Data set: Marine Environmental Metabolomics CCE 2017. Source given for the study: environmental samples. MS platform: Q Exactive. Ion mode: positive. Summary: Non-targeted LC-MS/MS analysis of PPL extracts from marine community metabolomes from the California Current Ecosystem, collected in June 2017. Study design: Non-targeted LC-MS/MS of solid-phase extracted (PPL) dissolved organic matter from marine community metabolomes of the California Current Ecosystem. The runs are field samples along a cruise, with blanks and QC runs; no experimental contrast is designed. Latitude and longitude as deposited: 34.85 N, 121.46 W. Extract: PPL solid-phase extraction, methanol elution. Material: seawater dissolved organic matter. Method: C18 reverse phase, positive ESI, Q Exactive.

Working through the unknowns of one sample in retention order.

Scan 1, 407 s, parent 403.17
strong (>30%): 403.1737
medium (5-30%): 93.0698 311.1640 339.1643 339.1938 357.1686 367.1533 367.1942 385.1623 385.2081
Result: Small ions: 93.0698 C7H9+. Formula: undetermined. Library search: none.

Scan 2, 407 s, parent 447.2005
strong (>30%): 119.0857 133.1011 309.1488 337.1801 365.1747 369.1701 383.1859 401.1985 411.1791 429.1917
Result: Small ions: 133.1011 C10H13+, 119.0857 C9H11+. Formula: undetermined. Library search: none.

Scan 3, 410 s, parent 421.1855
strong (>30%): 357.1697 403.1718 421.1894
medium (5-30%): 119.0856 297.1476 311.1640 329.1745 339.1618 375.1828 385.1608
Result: Small ions: 119.0856 C9H11+. Formula: undetermined. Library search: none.

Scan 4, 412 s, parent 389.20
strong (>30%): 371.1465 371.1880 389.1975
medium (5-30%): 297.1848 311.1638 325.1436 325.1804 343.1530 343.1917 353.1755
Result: Formula: undetermined. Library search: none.

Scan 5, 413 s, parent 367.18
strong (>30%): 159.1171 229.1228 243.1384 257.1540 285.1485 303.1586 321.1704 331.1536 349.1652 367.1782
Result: Reads as calcium adduct ion (CaC18H31O5+).

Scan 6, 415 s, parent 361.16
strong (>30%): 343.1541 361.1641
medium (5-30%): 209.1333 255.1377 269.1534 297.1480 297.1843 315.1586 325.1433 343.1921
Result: Formula: undetermined. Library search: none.

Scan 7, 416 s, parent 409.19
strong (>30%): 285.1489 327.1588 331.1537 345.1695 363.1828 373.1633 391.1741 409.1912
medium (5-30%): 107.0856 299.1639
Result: Reads as calcium adduct ion (CaC17H36NO5Cl+). A better scan would help confirm this.

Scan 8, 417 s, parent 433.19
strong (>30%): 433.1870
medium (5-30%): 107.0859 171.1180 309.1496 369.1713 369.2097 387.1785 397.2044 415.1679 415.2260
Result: Small ions: 107.0859 C8H11+. Formula: undetermined. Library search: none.
